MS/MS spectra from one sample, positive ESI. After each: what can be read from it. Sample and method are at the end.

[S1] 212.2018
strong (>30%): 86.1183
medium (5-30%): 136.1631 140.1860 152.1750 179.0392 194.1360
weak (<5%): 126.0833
Ion formula probably C13H26NO+. Some main peaks are unassigned, so the spectrum may be mixed. Retention time: 1489 s.

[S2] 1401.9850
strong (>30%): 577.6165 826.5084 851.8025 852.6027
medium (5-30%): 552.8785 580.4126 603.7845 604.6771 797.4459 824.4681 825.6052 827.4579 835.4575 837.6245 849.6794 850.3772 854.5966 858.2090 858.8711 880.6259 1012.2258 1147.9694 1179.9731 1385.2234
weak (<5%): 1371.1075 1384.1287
Ion formula probably C77H143O17P2+. This ion alone may not settle the call. Some main peaks are unassigned, so the spectrum may be mixed. Retention time: 1506 s.

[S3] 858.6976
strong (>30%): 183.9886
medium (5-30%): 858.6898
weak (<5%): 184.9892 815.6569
Ion formula probably C49H97NO8P+. A better scan would help confirm this. Retention time: 1492 s.

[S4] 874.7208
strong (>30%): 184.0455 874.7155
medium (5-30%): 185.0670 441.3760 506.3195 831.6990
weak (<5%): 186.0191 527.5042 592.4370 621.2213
Ion formula probably C50H99NO8P+. The selected precursor is its M+2 isotope peak. Retention time: 1515 s.

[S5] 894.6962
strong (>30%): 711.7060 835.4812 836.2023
Ion formula probably C50H98NNaO8P+. This ion alone may not settle the call. Some main peaks are unassigned, so the spectrum may be mixed. Retention time: 1514 s.

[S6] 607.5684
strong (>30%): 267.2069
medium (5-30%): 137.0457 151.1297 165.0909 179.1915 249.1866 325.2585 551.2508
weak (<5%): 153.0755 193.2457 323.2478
Composition C39H75O4+; not identified further. A better scan would help confirm this. Some main peaks are unassigned, so the spectrum may be mixed. Retention time: 1512 s.

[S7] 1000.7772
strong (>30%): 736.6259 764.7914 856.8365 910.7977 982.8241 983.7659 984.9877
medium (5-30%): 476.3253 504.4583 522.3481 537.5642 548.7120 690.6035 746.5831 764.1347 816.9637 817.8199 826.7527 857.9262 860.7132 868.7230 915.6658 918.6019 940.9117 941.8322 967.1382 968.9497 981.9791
Ion formula probably C60H107NO8P+. A better scan would help confirm this. Retention time: 1498 s.

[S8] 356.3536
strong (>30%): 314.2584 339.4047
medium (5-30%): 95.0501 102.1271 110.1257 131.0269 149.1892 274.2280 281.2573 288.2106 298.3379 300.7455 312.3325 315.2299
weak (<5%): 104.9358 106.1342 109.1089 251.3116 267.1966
Ion formula probably C22H46NO2+. Some main peaks are unassigned, so the spectrum may be mixed. Retention time: 1487 s.

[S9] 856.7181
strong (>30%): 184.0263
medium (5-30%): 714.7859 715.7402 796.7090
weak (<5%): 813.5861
Ion formula probably C50H99NO7P+. A better scan would help confirm this. Some main peaks are unassigned, so the spectrum may be mixed. Retention time: 1496 s.

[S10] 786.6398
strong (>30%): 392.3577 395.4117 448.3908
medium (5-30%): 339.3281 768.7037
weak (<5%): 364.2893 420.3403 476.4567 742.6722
Composition C45H89NO7P+; not identified further. A better scan would help confirm this. Retention time: 1503 s.

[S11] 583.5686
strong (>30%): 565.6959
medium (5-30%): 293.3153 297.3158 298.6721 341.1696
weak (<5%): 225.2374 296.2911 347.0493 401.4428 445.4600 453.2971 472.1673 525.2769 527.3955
Composition C37H75O4+; not identified further. A better scan would help confirm this. Some main peaks are unassigned, so the spectrum may be mixed. Retention time: 1517 s.

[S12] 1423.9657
strong (>30%): 274.9706 [C3H10NaO9P2+] 575.5063
medium (5-30%): 237.2225 [C16H29O+] 256.9602 [C3H8NaO8P2+] 265.2544 [C18H33O+] 547.4738 603.5370 849.4664
weak (<5%): 95.0859 [C7H11+] 121.1015 [C9H13+] 135.1181 176.9938 [C3H7NaO5P+] 195.0040
A weak lead: CL 68:4, C77H142O17P2, [M+Na]+. (p = 0.53). Retention time: 1504 s.

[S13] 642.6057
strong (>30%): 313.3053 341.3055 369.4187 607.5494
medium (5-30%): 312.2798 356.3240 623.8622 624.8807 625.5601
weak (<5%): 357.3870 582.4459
Ion formula probably C39H80NO5+. Retention time: 1513 s.

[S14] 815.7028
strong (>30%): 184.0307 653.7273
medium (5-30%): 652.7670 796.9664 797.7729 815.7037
Ion formula probably C47H96N2O6P+. A better scan would help confirm this. Retention time: 1490 s.

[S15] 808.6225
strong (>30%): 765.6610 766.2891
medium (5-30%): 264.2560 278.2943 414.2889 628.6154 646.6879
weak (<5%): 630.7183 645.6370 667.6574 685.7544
Ion formula probably C47H87NO7P+. A better scan would help confirm this. Some main peaks are unassigned, so the spectrum may be mixed. Retention time: 1499 s.

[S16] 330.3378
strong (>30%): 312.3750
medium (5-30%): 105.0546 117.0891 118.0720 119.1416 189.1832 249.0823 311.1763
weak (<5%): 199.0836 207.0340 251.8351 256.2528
Ion formula probably C20H44NO2+. Some main peaks are unassigned, so the spectrum may be mixed. Retention time: 1491 s.

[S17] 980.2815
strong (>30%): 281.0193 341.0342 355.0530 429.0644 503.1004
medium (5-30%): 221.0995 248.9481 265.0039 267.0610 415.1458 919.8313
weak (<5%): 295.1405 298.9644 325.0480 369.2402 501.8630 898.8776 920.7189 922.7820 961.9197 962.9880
Likely siloxane background ion. A better scan would help confirm this. (p = 0.93). Retention time: 1492 s.

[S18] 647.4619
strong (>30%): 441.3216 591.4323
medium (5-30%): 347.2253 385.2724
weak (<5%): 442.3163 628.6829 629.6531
Composition C42H64O3P+; not identified further. A better scan would help confirm this. Some main peaks are unassigned, so the spectrum may be mixed. Retention time: 1494 s.

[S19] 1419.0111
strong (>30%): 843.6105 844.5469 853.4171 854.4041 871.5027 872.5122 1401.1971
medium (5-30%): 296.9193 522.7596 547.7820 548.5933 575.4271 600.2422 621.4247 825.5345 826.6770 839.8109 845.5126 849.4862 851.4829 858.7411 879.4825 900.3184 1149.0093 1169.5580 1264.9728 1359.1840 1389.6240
Ion formula probably C77H146NO17P2+. Some main peaks are unassigned, so the spectrum may be mixed. Retention time: 1501 s.

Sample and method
Organism or sample type: Homo sapiens
Acquired on: LTQ Orbitrap Velos
Run details: material: cells; treatment: viral protein orf7b plasmid; time: 48 h; strain: HEK293T
Study: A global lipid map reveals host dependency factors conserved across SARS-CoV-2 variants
